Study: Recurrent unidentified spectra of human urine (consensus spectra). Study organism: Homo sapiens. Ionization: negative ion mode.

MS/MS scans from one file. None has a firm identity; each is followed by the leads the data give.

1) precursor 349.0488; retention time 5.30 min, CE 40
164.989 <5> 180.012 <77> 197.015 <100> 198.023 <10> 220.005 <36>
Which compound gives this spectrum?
Ion formula probably C13H14N2NaO6S-. Likely class: Carboxylic acids and derivatives. This ion alone may not settle the call.
Peak formulas, by exact mass: 180.012 C8H6NO2S- | 197.015 C9H6N2NaS- | 198.023 C8H8NO3S- | 220.005 C8H7NNaO3S-

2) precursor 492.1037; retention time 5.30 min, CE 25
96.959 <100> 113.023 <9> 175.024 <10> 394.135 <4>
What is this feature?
Reads as inorganic or metal-containing ion.

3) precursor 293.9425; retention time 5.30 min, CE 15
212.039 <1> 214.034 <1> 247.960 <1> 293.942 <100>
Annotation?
Ion formula C7H5ClN3O4S2-; adduct and structure open. A better scan would help confirm this.

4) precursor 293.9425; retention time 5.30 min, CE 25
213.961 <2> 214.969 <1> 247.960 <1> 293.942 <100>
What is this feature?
Likely Chlorothiazide, NS(=O)(=O)c1cc2c(cc1Cl)NC=NS2(=O)=O (C7H6ClN3O4S2, [M-H]-). Likely class: Azoles.
Structure candidates for C7H6ClN3O4S2 [M-H]-, most likely first: Chlorothiazide, NS(=O)(=O)c1cc2c(cc1Cl)NC=NS2(=O)=O (0.73) | NS(=O)(=O)c1cc2c(cc1Cl)=NC=NS=2(=O)O (0.06) | NS(=O)(=O)c1cc2c(cc1Cl)S(=O)(=O)N=CN2 (0.05) | not listed (0.16)
Peak formulas, by exact mass: 213.961 C7H3ClN2O2S-• | 214.969 C7H4ClN2O2S- (piece *c1cc2c(cc1Cl)NC=NS2(=O)=O) | 293.942 precursor

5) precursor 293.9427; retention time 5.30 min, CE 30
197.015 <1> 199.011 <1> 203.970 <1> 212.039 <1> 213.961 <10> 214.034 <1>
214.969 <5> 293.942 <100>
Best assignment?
Tentatively Chlorothiazide, NS(=O)(=O)c1cc2c(cc1Cl)NC=NS2(=O)=O (C7H6ClN3O4S2, [M-H]-). Likely class: Azoles.
Structure candidates for C7H6ClN3O4S2 [M-H]-, most likely first: Chlorothiazide, NS(=O)(=O)c1cc2c(cc1Cl)NC=NS2(=O)=O (0.64) | NS(=O)(=O)c1cc2c(cc1Cl)S(=O)(=O)N=CN2 (0.17) | not listed (0.19)
Peak formulas, by exact mass: 213.961 C7H3ClN2O2S-• | 214.969 C7H4ClN2O2S- | 293.942 precursor

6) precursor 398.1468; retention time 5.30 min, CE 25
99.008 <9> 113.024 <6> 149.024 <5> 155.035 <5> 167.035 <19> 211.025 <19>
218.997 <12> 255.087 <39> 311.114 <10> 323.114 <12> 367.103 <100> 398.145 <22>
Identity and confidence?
Mass differences fit CH5N to 367.103, C2H5NO2 to 323.114. By mass alone: 113.024 C5H5O3-, 99.008 C4H3O3-. Formula candidates: C18H24NO9- (score 0.48, explains 78%). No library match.

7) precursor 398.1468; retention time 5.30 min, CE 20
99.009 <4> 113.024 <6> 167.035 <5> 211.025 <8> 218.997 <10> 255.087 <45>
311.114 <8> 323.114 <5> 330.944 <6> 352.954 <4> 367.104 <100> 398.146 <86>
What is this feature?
Mass differences fit CH5N to 367.104. Formula candidates: C18H24NO9- (score 0.60, explains 74%). Under C18H24NO9-: fragment formulas: 367.104 C17H19O9-, 323.114 C16H19O7-, 311.114 C15H19O7-, 255.087 C12H15O6-, 211.025 C9H7O6-, 167.035 C8H7O4-, 113.024 C5H5O3-, 99.009 C4H3O3-. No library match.

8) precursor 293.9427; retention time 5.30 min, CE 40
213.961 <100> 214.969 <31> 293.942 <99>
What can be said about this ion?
Likely Chlorothiazide, NS(=O)(=O)c1cc2c(cc1Cl)NC=NS2(=O)=O (C7H6ClN3O4S2, [M-H]-). Likely class: Azoles.
Structure candidates for C7H6ClN3O4S2 [M-H]-, most likely first: Chlorothiazide, NS(=O)(=O)c1cc2c(cc1Cl)NC=NS2(=O)=O (0.73) | NS(=O)(=O)c1cc2c(cc1Cl)S(=O)(=O)N=CN2 (0.07) | not listed (0.20)
Peak formulas, by exact mass: 213.961 C7H3ClN2O2S-• | 214.969 C7H4ClN2O2S- (piece *c1cc2c(cc1Cl)NC=NS2(=O)=O) | 293.942 precursor

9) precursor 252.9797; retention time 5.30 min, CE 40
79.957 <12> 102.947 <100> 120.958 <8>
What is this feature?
Reads as inorganic or metal-containing ion.

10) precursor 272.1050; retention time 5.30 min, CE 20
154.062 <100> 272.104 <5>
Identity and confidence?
Likely O=C(Cc1ccccc1)NC(Cc1cnc[nH]1)C(=O)O (C14H15N3O3, [M-H]-).
Structure candidates for C14H15N3O3 [M-H]-, most likely first: O=C(Cc1ccccc1)NC(Cc1cnc[nH]1)C(=O)O (0.89) | not listed (0.11)
Peak formulas, by exact mass: 154.062 C6H8N3O2- (piece *NC(Cc1cnc[nH]1)C(=O)O) | 272.104 precursor

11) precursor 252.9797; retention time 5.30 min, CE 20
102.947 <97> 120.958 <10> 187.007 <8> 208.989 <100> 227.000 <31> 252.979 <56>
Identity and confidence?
Reads as inorganic or metal-containing ion. A better scan would help confirm this.

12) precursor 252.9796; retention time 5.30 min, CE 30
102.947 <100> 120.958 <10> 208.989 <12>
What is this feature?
Reads as inorganic or metal-containing ion.

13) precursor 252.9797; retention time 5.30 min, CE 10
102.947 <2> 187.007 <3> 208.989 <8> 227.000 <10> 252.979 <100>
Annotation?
Reads as inorganic or metal-containing ion. A better scan would help confirm this.

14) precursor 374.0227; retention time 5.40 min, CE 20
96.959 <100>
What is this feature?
Reads as inorganic or metal-containing ion.

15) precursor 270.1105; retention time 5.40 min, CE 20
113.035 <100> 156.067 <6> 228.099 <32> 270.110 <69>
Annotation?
Ion formula probably C11H16N3O5-. Likely class: Carboxylic acids and derivatives.
Peak formulas, by exact mass: 113.035 C4H5N2O2- | 156.067 C7H10NO3- | 228.099 C9H14N3O4- | 270.110 precursor

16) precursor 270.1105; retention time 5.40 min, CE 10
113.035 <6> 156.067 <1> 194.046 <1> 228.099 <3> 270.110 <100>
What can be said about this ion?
Ion formula probably C11H16N3O5-. Likely class: Carboxylic acids and derivatives.
Peak formulas, by exact mass: 113.035 C4H5N2O2- | 156.067 C7H10NO3- | 194.046 C9H8NO4- | 228.099 C9H14N3O4- | 270.110 precursor
